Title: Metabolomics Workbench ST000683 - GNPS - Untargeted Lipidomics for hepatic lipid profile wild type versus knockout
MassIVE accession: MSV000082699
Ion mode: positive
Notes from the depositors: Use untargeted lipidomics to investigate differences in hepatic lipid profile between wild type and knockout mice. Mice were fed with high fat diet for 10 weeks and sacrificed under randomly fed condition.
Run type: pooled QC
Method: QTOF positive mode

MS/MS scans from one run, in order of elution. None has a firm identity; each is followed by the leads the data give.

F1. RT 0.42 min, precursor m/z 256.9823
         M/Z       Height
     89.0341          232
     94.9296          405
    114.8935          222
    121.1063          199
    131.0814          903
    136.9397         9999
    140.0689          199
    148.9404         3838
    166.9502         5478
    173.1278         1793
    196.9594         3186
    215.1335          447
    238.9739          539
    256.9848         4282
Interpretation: Reads as inorganic or metal-containing ion.

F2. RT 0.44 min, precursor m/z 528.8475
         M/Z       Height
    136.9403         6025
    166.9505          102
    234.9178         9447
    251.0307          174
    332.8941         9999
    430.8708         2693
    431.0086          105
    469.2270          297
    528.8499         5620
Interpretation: Reads as inorganic or metal-containing ion.

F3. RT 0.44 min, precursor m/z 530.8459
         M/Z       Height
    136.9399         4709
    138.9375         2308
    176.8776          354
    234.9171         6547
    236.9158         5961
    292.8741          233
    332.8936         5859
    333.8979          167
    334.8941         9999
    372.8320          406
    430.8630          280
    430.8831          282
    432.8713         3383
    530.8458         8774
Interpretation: Reads as inorganic or metal-containing ion.

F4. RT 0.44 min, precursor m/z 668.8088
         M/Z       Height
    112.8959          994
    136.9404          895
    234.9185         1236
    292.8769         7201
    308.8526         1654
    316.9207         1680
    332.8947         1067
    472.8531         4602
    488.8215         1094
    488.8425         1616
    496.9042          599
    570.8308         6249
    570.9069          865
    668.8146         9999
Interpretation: Reads as inorganic or metal-containing ion.

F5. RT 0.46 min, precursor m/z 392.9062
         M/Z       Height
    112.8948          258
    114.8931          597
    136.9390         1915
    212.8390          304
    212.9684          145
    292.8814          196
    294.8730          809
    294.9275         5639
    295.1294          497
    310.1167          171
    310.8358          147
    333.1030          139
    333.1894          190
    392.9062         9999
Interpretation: Reads as inorganic or metal-containing ion.

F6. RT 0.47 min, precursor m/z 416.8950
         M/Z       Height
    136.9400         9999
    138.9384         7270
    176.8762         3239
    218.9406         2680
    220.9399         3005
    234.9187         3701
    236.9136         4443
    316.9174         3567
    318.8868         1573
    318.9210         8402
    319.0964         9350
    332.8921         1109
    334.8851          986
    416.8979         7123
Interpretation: Reads as inorganic or metal-containing ion.

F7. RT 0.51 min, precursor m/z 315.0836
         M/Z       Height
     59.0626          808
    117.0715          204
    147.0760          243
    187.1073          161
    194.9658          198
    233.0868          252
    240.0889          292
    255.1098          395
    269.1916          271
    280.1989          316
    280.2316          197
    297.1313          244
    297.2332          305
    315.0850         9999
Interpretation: Best ion formula, uncertain: C12H20KO7+. Another ion of the same compound would help confirm this.

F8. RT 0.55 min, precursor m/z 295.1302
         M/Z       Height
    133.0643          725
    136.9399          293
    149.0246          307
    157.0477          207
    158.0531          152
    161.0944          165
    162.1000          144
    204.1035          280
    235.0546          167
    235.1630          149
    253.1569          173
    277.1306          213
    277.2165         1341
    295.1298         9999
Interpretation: Best ion formula, uncertain: C14H19N2O5+. This spectrum alone may not be enough to confirm it.
